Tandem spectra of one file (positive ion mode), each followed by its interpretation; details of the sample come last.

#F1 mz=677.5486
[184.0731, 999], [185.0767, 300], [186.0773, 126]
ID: Tentative composition C37H76N2O6P+. The selected precursor is its M+2 isotope peak. RT = 969 s

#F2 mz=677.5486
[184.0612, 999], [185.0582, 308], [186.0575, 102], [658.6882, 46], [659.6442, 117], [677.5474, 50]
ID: Tentatively the lipid SM 32:1;O2 (C37H75N2O6P, [M+H]+). The selected precursor is its M+2 isotope peak. RT = 969 s

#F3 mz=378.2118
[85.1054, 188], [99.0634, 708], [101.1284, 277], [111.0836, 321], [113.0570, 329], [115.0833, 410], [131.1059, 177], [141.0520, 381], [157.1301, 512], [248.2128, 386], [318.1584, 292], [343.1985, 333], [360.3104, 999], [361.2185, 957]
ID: Tentative composition C17H32NO8+. This scan alone may not settle the call. RT = 970 s

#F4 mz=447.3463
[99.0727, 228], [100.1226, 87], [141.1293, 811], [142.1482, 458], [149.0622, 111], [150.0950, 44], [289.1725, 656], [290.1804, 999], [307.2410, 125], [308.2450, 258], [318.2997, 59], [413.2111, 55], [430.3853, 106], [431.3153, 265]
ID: Tentative composition C28H47O4+. This scan alone may not settle the call. Much of the strong signal is not assigned to this ion. RT = 976 s

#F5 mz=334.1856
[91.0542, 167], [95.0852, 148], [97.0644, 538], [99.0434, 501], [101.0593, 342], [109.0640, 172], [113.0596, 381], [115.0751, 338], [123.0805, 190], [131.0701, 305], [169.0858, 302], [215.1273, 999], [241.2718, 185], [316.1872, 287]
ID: Tentative composition C15H28NO7+. The call may need more than this one scan. RT = 978 s.
Peak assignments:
91.0542: C7H7+
95.0852: C7H11+
97.0644: C6H9O+
99.0434: C5H7O2+
101.0593: C5H9O2+
109.0640: C7H9O+
113.0596: C6H9O2+
115.0751: C6H11O2+
123.0805: C8H11O+
131.0701: C6H11O3+
169.0858: C9H13O3+ (loss of C6H15NO4)
215.1273: C11H19O4+ (loss of C4H9NO3)

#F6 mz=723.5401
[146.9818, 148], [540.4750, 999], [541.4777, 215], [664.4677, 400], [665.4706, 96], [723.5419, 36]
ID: Tentatively the lipid SM 34:2;O2 (C39H77N2O6P, [M+Na]+). RT = 980 s.
Peak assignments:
146.9818: C2H5NaO4P+
664.4677: C36H68NNaO6P+ (loss of C3H9N)
723.5419: C39H77N2NaO6P+ precursor

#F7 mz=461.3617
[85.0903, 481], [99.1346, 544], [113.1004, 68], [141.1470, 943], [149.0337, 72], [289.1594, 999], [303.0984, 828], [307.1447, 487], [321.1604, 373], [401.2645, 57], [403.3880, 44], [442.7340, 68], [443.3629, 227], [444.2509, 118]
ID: Tentative composition C29H49O4+. This scan alone may not settle the call. Much of the strong signal is not assigned to this ion. RT = 984 s

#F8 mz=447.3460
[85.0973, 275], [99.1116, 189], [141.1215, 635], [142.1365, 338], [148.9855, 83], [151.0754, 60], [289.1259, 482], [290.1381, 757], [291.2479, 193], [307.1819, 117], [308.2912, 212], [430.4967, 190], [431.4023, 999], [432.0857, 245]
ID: Tentative composition C28H47O4+. Much of the strong signal is not assigned to this ion. RT = 988 s

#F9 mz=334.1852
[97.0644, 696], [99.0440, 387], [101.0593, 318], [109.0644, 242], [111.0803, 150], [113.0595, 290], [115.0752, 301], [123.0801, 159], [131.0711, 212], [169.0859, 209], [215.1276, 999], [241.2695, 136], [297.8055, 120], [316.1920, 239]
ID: Tentative composition C15H28NO7+. The call may need more than this one scan. RT = 988 s.
Peak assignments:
97.0644: C6H9O+
99.0440: C5H7O2+
101.0593: C5H9O2+
109.0644: C7H9O+
111.0803: C7H11O+
113.0595: C6H9O2+
115.0752: C6H11O2+
123.0801: C8H11O+
169.0859: C9H13O3+ (loss of C6H15NO4)
215.1276: C11H19O4+ (loss of C4H9NO3)

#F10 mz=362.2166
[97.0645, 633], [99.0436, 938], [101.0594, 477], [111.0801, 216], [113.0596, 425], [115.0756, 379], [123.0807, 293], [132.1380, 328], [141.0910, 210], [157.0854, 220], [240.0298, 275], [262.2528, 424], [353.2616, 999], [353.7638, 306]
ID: Composition C17H32NO7+; not identified further. This scan alone may not settle the call. RT = 989 s.
Peak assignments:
97.0645: C6H9O+
99.0436: C5H7O2+
101.0594: C5H9O2+
111.0801: C7H11O+
113.0596: C6H9O2+
115.0756: C6H11O2+
123.0807: C8H11O+
141.0910: C8H13O2+
157.0854: C8H13O3+

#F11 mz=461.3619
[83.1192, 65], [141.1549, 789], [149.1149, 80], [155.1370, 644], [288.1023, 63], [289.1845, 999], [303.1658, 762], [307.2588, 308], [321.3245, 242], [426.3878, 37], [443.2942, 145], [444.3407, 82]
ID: Tentative composition C29H49O4+. This scan alone may not settle the call. Much of the strong signal is not assigned to this ion. RT = 995 s

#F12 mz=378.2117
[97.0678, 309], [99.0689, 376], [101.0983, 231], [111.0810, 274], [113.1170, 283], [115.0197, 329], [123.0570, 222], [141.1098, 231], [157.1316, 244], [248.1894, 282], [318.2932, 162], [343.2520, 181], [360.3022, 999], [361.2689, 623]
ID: Small ions: 111.0810 C7H11O+. RT = 997 s

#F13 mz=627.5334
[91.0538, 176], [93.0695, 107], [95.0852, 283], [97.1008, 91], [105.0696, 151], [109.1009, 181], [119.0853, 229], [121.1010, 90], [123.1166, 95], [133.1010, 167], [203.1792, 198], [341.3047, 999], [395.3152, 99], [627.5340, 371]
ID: Tentative composition C41H71O4+. RT = 1017 s.
Peak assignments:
91.0538: C7H7+
93.0695: C7H9+
95.0852: C7H11+
97.1008: C7H13+
105.0696: C8H9+
109.1009: C8H13+
119.0853: C9H11+
121.1010: C9H13+
123.1166: C9H15+
133.1010: C10H13+
203.1792: C15H23+
341.3047: C21H41O3+
395.3152: C24H43O4+
627.5340: C41H71O4+ precursor

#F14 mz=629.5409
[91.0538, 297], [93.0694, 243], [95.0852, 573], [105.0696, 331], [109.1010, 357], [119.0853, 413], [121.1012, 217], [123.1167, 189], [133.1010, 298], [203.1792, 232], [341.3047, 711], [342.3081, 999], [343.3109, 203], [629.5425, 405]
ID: Small ions: 133.1010 C10H13+, 123.1167 C9H15+, 121.1012 C9H13+, 119.0853 C9H11+, 109.1010 C8H13+, 105.0696 C8H9+, 95.0852 C7H11+, 93.0694 C7H9+, 91.0538 C7H7+. Possible markers: 91.0538 (benzyl or tropylium). RT = 1021 s

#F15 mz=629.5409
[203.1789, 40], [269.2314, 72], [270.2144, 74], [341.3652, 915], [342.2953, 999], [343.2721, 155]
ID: Tentative composition C41H71O4+. The selected precursor is its M+2 isotope peak. RT = 1021 s

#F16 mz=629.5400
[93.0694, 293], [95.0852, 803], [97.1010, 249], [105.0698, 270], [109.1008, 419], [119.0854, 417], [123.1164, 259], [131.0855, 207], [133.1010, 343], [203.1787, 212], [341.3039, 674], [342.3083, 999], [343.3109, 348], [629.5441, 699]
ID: Tentative composition C41H71O4+. The selected precursor is its M+2 isotope peak. RT = 1030 s

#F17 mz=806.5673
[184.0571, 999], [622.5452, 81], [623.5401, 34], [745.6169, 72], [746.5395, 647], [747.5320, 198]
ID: Tentative composition C46H81NO8P+. RT = 1055 s

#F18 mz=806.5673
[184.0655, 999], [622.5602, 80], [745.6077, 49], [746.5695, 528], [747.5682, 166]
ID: Tentative composition C46H81NO8P+. RT = 1074 s

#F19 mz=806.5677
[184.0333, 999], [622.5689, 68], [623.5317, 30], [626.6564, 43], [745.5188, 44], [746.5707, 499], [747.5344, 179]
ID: Tentative composition C46H81NO8P+. RT = 1082 s

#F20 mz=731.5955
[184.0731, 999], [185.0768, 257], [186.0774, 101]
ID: Tentatively the lipid SM 36:2;O2 (C41H81N2O6P, [M+H]+). The selected precursor is its M+2 isotope peak. RT = 1120 s

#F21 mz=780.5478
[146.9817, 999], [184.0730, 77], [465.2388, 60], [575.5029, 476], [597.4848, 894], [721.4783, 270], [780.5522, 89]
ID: C42H80NNaO8P+; most likely C42H80NO8P as [M+Na]+. No structure assigned. RT = 1149 s.
Peak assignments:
146.9817: C2H5NaO4P+
465.2388: C23H39NaO6P+
721.4783: C39H71NaO8P+ (loss of C3H9N)
780.5522: C42H80NNaO8P+ precursor

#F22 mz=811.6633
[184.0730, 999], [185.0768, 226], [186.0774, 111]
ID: Tentatively the lipid SM 42:3;O2 (C47H91N2O6P, [M+H]+). RT = 1164 s.
Peak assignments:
184.0730: C5H15NO4P+

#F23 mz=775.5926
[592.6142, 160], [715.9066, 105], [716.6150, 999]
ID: Tentative composition C42H84N2O8P+. RT = 1166 s

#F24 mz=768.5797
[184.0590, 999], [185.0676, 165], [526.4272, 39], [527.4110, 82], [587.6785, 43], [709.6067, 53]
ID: Tentative composition C44H81NO7P+. The selected precursor is its M+2 isotope peak. RT = 1190 s

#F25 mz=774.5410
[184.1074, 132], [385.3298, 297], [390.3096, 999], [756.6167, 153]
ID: Tentative composition C45H77NO7P+. This scan alone may not settle the call. RT = 1195 s

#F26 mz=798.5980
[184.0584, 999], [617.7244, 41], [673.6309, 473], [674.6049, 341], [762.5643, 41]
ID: Composition C45H85NO8P+; not identified further. This scan alone may not settle the call. RT = 1216 s

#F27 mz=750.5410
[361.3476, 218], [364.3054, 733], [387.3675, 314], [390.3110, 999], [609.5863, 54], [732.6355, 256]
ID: C43H77NO7P+; most likely C43H78NO8P as [M+H-H2O]+. No structure assigned. RT = 1222 s

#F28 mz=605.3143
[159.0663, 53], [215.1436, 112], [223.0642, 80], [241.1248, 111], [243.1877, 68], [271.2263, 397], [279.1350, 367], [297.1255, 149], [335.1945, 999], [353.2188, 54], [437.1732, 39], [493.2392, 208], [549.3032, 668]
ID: Composition C33H51O6P2+; not identified further. This scan alone may not settle the call. RT = 1230 s

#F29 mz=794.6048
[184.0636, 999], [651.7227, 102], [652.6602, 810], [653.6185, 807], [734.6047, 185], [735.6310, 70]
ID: Tentative composition C46H85NO7P+. This scan alone may not settle the call. RT = 1247 s

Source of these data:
Species: Homo sapiens
Instrument: LTQ Velos ETD
Clinical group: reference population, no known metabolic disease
Material: blood plasma
Method: LC-MS/MS lipidomics positive mode
Dataset: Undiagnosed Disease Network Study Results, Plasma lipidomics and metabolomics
